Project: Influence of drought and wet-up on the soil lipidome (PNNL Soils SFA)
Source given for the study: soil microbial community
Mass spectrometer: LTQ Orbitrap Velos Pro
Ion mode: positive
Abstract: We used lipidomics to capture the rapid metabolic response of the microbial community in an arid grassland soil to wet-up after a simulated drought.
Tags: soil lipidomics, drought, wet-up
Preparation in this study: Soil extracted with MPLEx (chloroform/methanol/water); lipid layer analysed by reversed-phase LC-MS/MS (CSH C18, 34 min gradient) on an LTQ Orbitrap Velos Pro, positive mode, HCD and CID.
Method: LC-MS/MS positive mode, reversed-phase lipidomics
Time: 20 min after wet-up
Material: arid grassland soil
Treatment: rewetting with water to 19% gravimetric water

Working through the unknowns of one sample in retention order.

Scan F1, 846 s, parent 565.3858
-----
    95.085|205 = C7H11+
    135.116|188 = C10H15+
    221.080|372 = C12H13O4+
    277.142|741 = C16H21O4+
    289.143|319 = C17H21O4+
    291.158|801 = C17H23O4+
    293.137|459 = C16H21O5+
    307.153|297 = C17H23O5+
    328.284|367
    339.193|232 = C22H27O3+
    341.174|362 = C21H25O4+
    345.205|217 = C21H29O4+
    355.188|297 = C22H27O4+
    357.205|372 = C22H29O4+
    373.199|505 = C22H29O5+
    383.221|537 = C24H31O4+
    391.227|270 = C26H31O3+
    409.236|739 = C26H33O4+
    411.253|197 = C26H35O4+
    423.252|446 = C27H35O4+
    425.267|249 = C27H37O4+
    439.282|306 = C28H39O4+
    441.262|637 = C27H37O5+
    465.299|387 = C30H41O4+
    497.325|999 = C31H45O5+
    509.325|221 = C32H45O5+
    533.279|293
    565.386|733 = C36H53O5+ (precursor)
-----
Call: C36H53O5+; most likely C36H52O5 as [M+H]+. No structure assigned. (p = 0.83)

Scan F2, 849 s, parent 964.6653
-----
    169.097|100 = C8H13N2O2+
    173.091|109 = C7H13N2O3+
    183.149|999 = C10H19N2O+
    191.102|140 = C7H15N2O4+
    211.144|566 = C11H19N2O2+
    268.165|110 = C13H22N3O3+
    282.180|652 = C14H24N3O3+
    325.222|92
    353.220|204 = C22H29N2O2+
    376.320|164 = C24H42NO2+
    381.248|158
    383.228|188
    394.330|273 = C24H44NO3+
    401.238|920
    424.290|80
    447.393|182 = C28H51N2O2+
    452.285|143
    472.275|92
    475.388|174 = C29H51N2O3+
    493.398|272
    495.378|120
    564.435|241
    566.411|97 = C26H56N5O8+
    571.345|81
    665.483|100
    736.518|108
    936.672|128 = C49H90N7O10+
    946.655|213 = C50H88N7O10+
-----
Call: [M+H]+ of C50H89N7O11; probably Peptidolipin NA, CCCCCCCCCCCCCCCCCC1CC(=O)NC(C(C)O)C(=O)NC(C(C)C)C(=O)NC(C)C(=O)N2CCCC2C(=O)NC(C(C)CC)C(=O)NC(C)C(=O)NC(C(C)O)C(=O)O1 or a near isomer. Likely class: Peptidomimetics. (p = 0.75).
Ranked candidates for C50H89N7O11 [M+H]+: Peptidolipin NA, CCCCCCCCCCCCCCCCCC1CC(=O)NC(C(C)O)C(=O)NC(C(C)C)C(=O)NC(C)C(=O)N2CCCC2C(=O)NC(C(C)CC)C(=O)NC(C)C(=O)NC(C(C)O)C(=O)O1, p=75% | none of these, p=25%

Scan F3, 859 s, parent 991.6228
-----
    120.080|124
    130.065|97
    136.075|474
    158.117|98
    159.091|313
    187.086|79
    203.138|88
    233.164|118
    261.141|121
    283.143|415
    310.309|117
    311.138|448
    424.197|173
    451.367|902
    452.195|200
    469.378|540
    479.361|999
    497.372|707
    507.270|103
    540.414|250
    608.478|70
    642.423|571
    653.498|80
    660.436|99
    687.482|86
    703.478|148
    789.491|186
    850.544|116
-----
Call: Fragments with one fitting formula: 159.091 C10H11N2+, 158.117 C8H16NO2+, 136.075 C8H10NO+, 130.065 C9H8N+, 120.080 C8H10N+.

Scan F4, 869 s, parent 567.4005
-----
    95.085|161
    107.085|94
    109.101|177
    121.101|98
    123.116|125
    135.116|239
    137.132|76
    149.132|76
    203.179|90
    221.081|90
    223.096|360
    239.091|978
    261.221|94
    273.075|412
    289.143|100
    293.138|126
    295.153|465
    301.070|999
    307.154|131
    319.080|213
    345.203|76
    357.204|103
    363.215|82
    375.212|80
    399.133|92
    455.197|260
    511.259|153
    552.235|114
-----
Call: Fragments with one fitting formula: 149.132 C11H17+, 137.132 C10H17+, 135.116 C10H15+, 123.116 C9H15+, 121.101 C9H13+, 109.101 C8H13+, 107.085 C8H11+, 95.085 C7H11+.

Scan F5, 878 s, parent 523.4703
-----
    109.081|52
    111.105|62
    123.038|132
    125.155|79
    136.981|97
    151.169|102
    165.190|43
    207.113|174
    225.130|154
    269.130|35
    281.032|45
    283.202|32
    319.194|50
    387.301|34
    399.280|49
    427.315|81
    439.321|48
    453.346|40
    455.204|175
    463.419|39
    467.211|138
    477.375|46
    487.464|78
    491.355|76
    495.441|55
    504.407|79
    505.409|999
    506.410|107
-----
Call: Ion formula C33H63O4+; adduct and structure open. This scan alone may not settle the call.

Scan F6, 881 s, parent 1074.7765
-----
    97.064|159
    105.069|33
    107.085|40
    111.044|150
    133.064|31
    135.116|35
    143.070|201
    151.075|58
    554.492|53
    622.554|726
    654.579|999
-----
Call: Fragments with one fitting formula: 143.070 C7H11O3+, 111.044 C6H7O2+.

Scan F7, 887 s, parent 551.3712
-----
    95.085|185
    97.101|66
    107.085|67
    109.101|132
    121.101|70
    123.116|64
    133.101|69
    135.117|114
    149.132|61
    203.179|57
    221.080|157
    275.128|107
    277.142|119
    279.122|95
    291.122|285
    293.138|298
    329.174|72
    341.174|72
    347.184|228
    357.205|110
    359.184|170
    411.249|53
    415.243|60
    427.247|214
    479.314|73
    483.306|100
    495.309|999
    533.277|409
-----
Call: Mass differences fit C4H8 to 495.309. Fragments with one fitting formula: 149.132 C11H17+, 135.117 C10H15+, 133.101 C10H13+, 123.116 C9H15+, 121.101 C9H13+, 109.101 C8H13+, 107.085 C8H11+, 97.101 C7H13+, 95.085 C7H11+.

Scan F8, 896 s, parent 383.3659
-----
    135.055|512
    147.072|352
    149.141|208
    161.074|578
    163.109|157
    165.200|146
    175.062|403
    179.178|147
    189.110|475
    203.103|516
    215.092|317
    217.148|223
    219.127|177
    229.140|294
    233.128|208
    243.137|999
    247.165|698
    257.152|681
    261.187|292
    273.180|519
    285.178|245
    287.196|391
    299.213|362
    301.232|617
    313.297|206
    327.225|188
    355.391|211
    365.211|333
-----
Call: Ion formula C28H47+; adduct and structure open. This scan alone may not settle the call. Some main peaks are unassigned, so the spectrum may be mixed.

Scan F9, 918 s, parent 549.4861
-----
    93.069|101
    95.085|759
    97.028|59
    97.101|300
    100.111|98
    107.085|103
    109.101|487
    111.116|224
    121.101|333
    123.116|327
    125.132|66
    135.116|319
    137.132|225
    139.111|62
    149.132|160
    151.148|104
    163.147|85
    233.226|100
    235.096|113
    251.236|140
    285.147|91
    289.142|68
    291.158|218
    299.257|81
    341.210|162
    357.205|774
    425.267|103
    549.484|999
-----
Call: Fragments with one fitting formula: 163.147 C12H19+, 151.148 C11H19+, 149.132 C11H17+, 139.111 C9H15O+, 137.132 C10H17+, 135.116 C10H15+, 125.132 C9H17+, 123.116 C9H15+, 121.101 C9H13+, 111.116 C8H15+, 109.101 C8H13+, 107.085 C8H11+, 100.111 C6H14N+, 97.101 C7H13+, 97.028 C5H5O2+, 95.085 C7H11+, 93.069 C7H9+.

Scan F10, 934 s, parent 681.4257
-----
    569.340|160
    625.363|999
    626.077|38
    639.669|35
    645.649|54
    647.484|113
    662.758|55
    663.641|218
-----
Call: Mass differences fit C4H8 to 625.363. Tentative formulas, best first: C48H57O3+ (41% of fragment height).

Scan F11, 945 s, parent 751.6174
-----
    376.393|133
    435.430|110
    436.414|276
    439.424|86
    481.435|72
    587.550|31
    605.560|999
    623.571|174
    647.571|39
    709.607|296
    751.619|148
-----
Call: Mass differences fit C2H2O to 709.607, C6H10O4 to 605.560. Tentative formulas, best first: C44H83N2O7+ (97% of fragment height).

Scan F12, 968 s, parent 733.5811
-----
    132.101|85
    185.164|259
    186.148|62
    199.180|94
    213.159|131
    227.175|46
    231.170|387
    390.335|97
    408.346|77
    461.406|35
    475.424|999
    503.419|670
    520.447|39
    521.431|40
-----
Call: Fragments with one fitting formula: 132.101 C6H14NO2+. Tentative formulas, best first: C40H82N2O7P+ (98% of fragment height); C42H77N4O6+ (98% of fragment height).

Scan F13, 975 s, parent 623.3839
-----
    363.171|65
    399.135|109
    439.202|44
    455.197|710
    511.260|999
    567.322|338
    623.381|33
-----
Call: Mass differences fit C4H8 to 567.322. Tentative formulas, best first: C38H56O5P+ (100% of fragment height).

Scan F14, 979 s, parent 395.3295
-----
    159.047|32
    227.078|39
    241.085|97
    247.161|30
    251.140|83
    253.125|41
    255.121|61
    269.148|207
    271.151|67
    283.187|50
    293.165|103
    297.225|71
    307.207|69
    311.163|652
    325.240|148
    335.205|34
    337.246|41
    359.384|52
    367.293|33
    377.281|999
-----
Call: Ion formula C28H43O+; adduct and structure open. This scan alone may not settle the call. Some main peaks are unassigned, so the spectrum may be mixed.

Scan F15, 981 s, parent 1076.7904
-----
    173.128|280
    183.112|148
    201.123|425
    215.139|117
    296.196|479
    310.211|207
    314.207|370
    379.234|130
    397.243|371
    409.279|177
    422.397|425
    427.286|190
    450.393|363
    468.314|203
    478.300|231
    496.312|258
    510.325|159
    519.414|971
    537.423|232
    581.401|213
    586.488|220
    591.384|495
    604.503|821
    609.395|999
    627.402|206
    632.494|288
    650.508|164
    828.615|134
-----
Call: Fragments with one fitting formula: 173.128 C8H17N2O2+.

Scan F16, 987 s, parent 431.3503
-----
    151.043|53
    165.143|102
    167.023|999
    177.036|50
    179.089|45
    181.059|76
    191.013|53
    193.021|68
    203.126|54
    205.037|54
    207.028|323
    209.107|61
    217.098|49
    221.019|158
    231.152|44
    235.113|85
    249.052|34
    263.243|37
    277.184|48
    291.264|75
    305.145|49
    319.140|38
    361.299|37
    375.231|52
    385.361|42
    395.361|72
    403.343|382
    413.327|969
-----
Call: Ion formula C28H47O3+; adduct and structure open. This scan alone may not settle the call. Some main peaks are unassigned, so the spectrum may be mixed.

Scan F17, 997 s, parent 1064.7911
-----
    608.911|38
    609.548|194 = C41H71NO2+•
    623.449|178 = C36H63O8+
    627.419|957
    641.406|557 = C31H61O13+
    659.662|40
    928.630|62
    933.790|47
    1006.828|62
    1018.759|31
    1020.797|33
    1028.803|82
    1029.829|30
    1033.028|54
    1046.786|999 = C61H108NO12+
    1047.783|138
-----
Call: A weak lead: Hex2Cer 49:5;O2, C61H109NO13, [M+H]+. (p = 0.56)

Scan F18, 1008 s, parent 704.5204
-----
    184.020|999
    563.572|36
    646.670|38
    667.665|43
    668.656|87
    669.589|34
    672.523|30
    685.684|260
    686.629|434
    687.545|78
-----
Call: Ion formula probably C38H75NO8P+.

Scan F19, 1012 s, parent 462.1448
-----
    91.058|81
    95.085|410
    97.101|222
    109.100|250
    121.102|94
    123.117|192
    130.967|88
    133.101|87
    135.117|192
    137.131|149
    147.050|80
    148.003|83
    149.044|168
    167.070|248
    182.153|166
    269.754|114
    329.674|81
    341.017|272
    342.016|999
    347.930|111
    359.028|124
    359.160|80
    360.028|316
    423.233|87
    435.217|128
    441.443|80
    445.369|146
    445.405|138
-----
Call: Fragments with one fitting formula: 135.117 C10H15+, 133.101 C10H13+, 123.117 C9H15+, 109.100 C8H13+, 97.101 C7H13+, 95.085 C7H11+.
